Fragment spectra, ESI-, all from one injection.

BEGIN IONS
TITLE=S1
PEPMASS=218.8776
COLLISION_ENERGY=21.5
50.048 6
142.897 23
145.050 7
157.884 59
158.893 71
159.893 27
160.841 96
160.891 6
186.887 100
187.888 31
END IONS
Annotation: Reads as inorganic or metal-containing ion. RT = 37.3 min

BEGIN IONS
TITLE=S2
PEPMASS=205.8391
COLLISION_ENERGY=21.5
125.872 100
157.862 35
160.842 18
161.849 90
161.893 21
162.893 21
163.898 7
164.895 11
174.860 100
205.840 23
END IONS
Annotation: Reads as inorganic or metal-containing ion. RT = 37.3 min

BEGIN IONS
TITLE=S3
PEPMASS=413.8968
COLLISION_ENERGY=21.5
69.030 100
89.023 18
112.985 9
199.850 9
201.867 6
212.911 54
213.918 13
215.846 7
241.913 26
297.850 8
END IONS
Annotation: Reads as inorganic or metal-containing ion. RT = 37.3 min

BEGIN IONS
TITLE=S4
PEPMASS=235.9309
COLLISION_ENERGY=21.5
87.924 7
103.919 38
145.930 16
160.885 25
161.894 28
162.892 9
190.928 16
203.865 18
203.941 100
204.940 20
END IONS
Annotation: Reads as inorganic or metal-containing ion. The spectrum may be mixed. RT = 37.3 min

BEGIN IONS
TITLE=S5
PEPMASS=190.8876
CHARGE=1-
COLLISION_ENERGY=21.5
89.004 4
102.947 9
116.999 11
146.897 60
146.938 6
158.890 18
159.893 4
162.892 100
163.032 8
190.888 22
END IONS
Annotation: Reads as inorganic or metal-containing ion. RT = 37.3 min

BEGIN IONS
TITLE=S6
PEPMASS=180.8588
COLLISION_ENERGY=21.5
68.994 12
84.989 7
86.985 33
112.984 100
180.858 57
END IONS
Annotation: Reads as inorganic or metal-containing ion. The spectrum may be mixed. RT = 37.3 min

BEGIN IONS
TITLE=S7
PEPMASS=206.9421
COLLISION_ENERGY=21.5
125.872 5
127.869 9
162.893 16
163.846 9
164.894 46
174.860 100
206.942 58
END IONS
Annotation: Reads as inorganic or metal-containing ion. The spectrum may be mixed. RT = 37.3 min

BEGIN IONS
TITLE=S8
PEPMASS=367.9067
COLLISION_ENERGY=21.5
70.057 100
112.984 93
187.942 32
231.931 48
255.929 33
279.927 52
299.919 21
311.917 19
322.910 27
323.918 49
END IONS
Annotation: Reads as inorganic or metal-containing ion. RT = 37.4 min

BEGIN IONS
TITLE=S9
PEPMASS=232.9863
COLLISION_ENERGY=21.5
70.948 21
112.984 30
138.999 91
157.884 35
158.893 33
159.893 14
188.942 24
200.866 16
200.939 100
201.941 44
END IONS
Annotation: Reads as inorganic or metal-containing ion. The spectrum may be mixed. RT = 37.4 min

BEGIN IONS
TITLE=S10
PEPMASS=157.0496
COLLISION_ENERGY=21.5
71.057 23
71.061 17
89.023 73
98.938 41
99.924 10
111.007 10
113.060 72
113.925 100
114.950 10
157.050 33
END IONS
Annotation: Reads as inorganic or metal-containing ion. A better scan would help confirm this. The spectrum may be mixed. RT = 37.4 min

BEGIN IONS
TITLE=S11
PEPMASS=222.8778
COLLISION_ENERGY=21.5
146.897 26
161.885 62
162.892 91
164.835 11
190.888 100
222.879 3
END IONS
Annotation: Reads as inorganic or metal-containing ion. RT = 37.4 min

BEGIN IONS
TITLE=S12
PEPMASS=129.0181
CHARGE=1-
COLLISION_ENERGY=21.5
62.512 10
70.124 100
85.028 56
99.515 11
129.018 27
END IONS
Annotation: Reads as inorganic or metal-containing ion. A better scan would help confirm this. The spectrum may be mixed. RT = 37.4 min

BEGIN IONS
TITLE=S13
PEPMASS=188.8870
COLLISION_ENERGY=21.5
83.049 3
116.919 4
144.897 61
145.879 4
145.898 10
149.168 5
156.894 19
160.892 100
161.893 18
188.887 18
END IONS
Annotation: Reads as inorganic or metal-containing ion. RT = 37.4 min

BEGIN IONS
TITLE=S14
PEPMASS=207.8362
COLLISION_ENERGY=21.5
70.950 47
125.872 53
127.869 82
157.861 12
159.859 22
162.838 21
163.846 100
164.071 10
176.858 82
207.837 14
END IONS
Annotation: Reads as inorganic or metal-containing ion. The spectrum may be mixed. RT = 37.4 min

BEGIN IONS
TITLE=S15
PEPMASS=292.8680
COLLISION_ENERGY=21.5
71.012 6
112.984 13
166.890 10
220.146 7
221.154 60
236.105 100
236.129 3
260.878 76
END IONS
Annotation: Reads as inorganic or metal-containing ion. A better scan would help confirm this. The spectrum may be mixed. RT = 37.4 min

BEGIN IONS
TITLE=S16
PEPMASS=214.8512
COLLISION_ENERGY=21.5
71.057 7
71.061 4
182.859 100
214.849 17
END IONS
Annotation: Reads as inorganic or metal-containing ion. A better scan would help confirm this. The spectrum may be mixed. RT = 37.4 min

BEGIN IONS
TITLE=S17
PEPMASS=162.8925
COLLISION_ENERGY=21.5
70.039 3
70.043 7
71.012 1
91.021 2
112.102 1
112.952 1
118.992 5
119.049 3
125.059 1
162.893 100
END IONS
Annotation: Reads as inorganic or metal-containing ion. A better scan would help confirm this. RT = 37.4 min

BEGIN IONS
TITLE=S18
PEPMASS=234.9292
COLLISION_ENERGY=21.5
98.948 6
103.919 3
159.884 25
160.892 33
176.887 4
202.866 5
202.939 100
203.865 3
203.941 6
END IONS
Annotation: Reads as inorganic or metal-containing ion. RT = 37.4 min

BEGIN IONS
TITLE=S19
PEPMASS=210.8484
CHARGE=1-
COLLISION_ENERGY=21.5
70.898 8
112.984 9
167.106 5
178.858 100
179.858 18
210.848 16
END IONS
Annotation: Reads as inorganic or metal-containing ion. RT = 37.4 min

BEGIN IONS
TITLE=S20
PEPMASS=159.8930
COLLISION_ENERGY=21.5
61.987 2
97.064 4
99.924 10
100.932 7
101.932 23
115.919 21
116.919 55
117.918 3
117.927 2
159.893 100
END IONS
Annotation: Reads as inorganic or metal-containing ion. The spectrum may be mixed. RT = 37.4 min

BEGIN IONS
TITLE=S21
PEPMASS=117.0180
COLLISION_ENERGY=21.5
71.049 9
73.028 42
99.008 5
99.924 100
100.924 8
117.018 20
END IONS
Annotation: Reads as inorganic or metal-containing ion. The spectrum may be mixed. RT = 37.4 min

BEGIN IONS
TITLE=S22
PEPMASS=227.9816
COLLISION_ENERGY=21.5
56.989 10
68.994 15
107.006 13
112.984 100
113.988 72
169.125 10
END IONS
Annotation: Reads as inorganic or metal-containing ion. RT = 37.4 min

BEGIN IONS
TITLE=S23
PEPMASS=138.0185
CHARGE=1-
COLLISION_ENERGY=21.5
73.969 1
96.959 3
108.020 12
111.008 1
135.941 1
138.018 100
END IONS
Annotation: Reads as inorganic or metal-containing ion. A better scan would help confirm this. RT = 37.4 min

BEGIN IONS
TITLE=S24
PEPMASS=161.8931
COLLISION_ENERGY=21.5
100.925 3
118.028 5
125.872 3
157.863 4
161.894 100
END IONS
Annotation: Reads as inorganic or metal-containing ion. RT = 37.4 min

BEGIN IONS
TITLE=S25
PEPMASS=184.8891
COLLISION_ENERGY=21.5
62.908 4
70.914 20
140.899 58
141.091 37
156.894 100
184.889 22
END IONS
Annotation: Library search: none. No formula scored well. Precursor loses CO to 156.894, CO2 to 140.899. The spectrum may be mixed. RT = 37.4 min

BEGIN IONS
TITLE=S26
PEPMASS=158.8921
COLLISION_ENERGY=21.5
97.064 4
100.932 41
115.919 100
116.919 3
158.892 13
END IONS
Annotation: Reads as inorganic or metal-containing ion. The spectrum may be mixed. RT = 37.4 min

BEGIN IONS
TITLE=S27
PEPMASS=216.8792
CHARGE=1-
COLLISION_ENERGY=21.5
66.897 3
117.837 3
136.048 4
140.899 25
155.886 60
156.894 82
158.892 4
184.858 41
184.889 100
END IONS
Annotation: Reads as inorganic or metal-containing ion. RT = 37.4 min

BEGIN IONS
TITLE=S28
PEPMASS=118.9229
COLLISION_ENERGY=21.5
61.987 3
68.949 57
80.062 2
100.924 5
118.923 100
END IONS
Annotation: Reads as inorganic or metal-containing ion. The spectrum may be mixed. RT = 37.5 min

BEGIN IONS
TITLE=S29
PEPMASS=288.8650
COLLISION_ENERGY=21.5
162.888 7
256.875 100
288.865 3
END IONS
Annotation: Reads as inorganic or metal-containing ion. A better scan would help confirm this. RT = 37.5 min

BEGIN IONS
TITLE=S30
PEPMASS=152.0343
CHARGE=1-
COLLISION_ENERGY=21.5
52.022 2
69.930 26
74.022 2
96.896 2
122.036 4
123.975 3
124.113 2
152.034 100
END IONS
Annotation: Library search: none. No formula scored well. RT = 37.5 min

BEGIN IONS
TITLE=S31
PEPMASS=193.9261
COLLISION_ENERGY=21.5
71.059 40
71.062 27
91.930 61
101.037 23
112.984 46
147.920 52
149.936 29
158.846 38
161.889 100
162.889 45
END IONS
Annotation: Reads as inorganic or metal-containing ion. The spectrum may be mixed. RT = 37.5 min

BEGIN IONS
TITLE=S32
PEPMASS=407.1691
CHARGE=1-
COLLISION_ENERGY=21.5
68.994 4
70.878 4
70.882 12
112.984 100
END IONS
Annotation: Composition C19H26F3O6-; not identified further. This ion alone may not settle the call. RT = 37.5 min

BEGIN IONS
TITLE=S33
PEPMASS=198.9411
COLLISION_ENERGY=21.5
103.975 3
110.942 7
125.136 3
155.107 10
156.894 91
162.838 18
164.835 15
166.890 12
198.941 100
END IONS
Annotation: Reads as inorganic or metal-containing ion. RT = 37.5 min

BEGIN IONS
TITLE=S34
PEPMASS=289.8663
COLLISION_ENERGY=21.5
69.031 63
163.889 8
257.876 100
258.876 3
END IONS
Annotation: Reads as inorganic or metal-containing ion. RT = 37.5 min

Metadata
Organism or sample type: Solanum lycopersicum
Mass spectrometer: Thermo Q Exactive Plus Orbitrap
Material: roots
Extract: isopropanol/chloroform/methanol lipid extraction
Method: C30 reversed phase, negative mode
Treatment: control (no waterlogging)
Strain: Moneymaker
Dataset: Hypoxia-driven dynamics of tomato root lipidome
